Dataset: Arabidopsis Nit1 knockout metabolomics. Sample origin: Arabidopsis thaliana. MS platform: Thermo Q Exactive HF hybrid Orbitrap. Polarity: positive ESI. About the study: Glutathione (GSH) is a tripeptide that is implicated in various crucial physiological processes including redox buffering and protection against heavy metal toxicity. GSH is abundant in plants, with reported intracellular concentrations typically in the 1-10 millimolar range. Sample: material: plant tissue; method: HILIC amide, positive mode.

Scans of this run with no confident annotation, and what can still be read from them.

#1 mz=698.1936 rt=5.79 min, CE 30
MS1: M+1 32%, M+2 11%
strong (>30%): 207.0655 [C11H11O4+]
medium (5-30%): 175.0392 [C10H7O3+]
weak (<5%): 147.0442
-> Likely formula C30H32O18 ([M+NH4]+, ion C30H36NO18+). Confidence 0.87.

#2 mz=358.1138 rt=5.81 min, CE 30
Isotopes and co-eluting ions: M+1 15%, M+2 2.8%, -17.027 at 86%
strong (>30%): 99.0442 [C5H7O2+] 161.0963 [C11H13O+] 175.0392 [C10H7O3+] 207.0655 [C11H11O4+]
medium (5-30%): 71.0493 [C4H7O+] 105.0700 [C8H9+] 119.0492 [C8H7O+] 133.1013 [C10H13+] 147.0443 [C9H7O2+ coumaroyl acylium] 163.1120 [C11H15O+] 179.1068 [C11H15O2+] 189.0912 [C12H13O2+]
weak (<5%): 133.0649 207.1017 [C12H15O3+]
-> Likely Sinapoyl malate, COc1cc(C=CC(=O)OC(CC(=O)O)C(=O)O)cc(OC)c1O (C15H16O9, [M+NH4]+). This ion alone may not settle the call. Confidence 0.71.

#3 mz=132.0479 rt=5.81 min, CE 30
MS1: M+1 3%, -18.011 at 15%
strong (>30%): 71.9904 [C2H2NS+] 132.0479 [precursor]
medium (5-30%): 55.0546 [C4H7+]
weak (<5%): 84.0810
-> Likely formula C5H9NOS ([M+H]+, ion C5H10NOS+). Likely class: Isothiocyanates. Confidence 0.82.
Ranked candidates for C5H9NOS [M+H]+: 4-isothiocyanatobutan-1-ol, OCCCCN=C=S (0.12) | 3-isothiocyanato-2-methylpropan-1-ol, CC(CO)CN=C=S (in silico) (0.03) | not listed (0.85)
